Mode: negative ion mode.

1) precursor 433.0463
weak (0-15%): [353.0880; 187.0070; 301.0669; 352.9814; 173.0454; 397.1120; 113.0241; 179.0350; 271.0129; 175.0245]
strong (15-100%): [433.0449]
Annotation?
Neutral losses: SO3 to 353.0880. Small ions: 113.0241 C5H5O3-. Formula candidates: C17H13N4O8S- 0.22. Collision energy 15.

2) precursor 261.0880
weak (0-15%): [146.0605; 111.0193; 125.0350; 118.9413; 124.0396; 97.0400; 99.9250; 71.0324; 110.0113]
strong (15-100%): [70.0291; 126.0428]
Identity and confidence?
[M-H]- of C13H14N2O4; a weak lead is O=C(O)CC1NC(=O)C(Cc2ccccc2)NC1=O or something close to it. Estimated probability 0.69. Collision energy 50.
Peaks: 146.0605: C9H8NO-; 126.0428: C5H6N2O2-•; 125.0350: C5H5N2O2-; 111.0193: C4H3N2O2-; 70.0291: C3H4NO-
Ranked candidates for C13H14N2O4 [M-H]-: O=C(O)CC1NC(=O)C(Cc2ccccc2)NC1=O: 0.69; none of these: 0.31

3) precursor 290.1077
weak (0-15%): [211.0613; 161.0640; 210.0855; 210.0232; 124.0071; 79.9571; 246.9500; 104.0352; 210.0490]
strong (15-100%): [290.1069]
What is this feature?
Neutral losses: C5H7NO3 to 161.0640. Small ions: 104.0352 C3H6NO3-. Collision energy 25.

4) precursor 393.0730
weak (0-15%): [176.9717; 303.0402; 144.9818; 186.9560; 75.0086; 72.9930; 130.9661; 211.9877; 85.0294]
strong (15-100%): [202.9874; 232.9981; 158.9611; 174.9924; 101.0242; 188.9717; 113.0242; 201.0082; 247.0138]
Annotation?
Neutral losses: C6H10O4 to 247.0138. Small ions: 113.0242 C5H5O3-, 101.0242 C4H5O3-, 85.0294 C4H5O2-, 75.0086 C2H3O3-, 72.9930 C2HO3-. Possible markers: 113.0242 (hexuronic acid or hexose fragment). Formula candidates: C12H17N4O9S- 0.25. Collision energy 40.

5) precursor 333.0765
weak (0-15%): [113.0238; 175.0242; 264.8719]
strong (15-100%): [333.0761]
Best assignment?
C12H17N2O7S-; most likely C12H18N2O7S as [M-H]-. No structure assigned. This scan alone may not settle the call. Estimated probability 0.92. Collision energy 10.
Peaks: 333.0761: C12H17N2O7S- precursor; 175.0242: C6H7O6-; 113.0238: C5H5O3-

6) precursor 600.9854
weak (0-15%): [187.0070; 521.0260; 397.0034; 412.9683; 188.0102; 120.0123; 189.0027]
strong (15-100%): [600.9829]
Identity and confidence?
Neutral losses: SO3 to 521.0260. Formula candidates: C14H19O22P2- 0.24. Collision energy 10.

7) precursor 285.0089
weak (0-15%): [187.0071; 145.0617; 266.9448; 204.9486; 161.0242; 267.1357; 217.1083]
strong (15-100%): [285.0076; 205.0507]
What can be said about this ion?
C11H9O7S-; most likely C11H10O7S as [M-H]-. No structure assigned. Estimated probability 0.78. Collision energy 15.
Peaks: 285.0076: C11H9O7S- precursor; 205.0507: C11H9O4- loss of SO3; 187.0071: C7H7O4S- loss of C4H2O3

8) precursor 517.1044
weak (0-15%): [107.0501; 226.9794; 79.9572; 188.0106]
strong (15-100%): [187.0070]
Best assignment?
Formula candidates: C21H25O13S- 0.55. Top candidate: [M-H]- of C21H26O13S. If C21H25O13S-: assigned ions: 187.0070 C7H7O4S-, 107.0501 C7H7O-. Collision energy 40.

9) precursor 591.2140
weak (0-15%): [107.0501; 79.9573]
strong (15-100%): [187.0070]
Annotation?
Formula candidates: C26H39O13S- 0.17. Collision energy 40.

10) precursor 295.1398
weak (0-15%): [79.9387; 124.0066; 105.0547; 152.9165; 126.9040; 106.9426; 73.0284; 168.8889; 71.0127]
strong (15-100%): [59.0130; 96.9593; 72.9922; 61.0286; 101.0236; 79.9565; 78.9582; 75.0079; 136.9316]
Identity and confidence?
Small ions: 105.0547 C4H9O3-, 75.0079 C2H3O3-, 72.9922 C2HO3-, 61.0286 C2H5O2-, 59.0130 C2H3O2-. Collision energy 50.

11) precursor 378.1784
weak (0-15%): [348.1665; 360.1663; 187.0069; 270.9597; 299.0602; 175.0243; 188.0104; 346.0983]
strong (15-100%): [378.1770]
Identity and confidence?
Neutral losses: H2O to 360.1663, CH2O to 348.1665. Collision energy 10.

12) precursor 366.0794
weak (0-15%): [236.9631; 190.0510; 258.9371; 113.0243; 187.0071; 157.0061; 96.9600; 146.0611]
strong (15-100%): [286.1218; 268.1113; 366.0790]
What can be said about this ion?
Neutral losses: SO3 to 286.1218. Small ions: 113.0243 C5H5O3-. Collision energy 25.

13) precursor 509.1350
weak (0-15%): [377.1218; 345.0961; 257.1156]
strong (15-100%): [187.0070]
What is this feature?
Formula candidates: C22H26N2O10P- 0.19. Collision energy 25.

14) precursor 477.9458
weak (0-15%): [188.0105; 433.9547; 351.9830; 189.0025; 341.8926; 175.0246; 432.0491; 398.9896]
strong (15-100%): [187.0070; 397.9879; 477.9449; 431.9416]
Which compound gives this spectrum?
Neutral losses: CH2O2 to 431.9416, SO3 to 397.9879. Collision energy 10.

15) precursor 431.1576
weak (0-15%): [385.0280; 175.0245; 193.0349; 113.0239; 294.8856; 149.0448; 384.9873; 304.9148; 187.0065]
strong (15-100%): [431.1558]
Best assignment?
Ion formula probably C19H27O11-. Collision energy 10.

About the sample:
Species named by the depositors: Homo sapiens
Study: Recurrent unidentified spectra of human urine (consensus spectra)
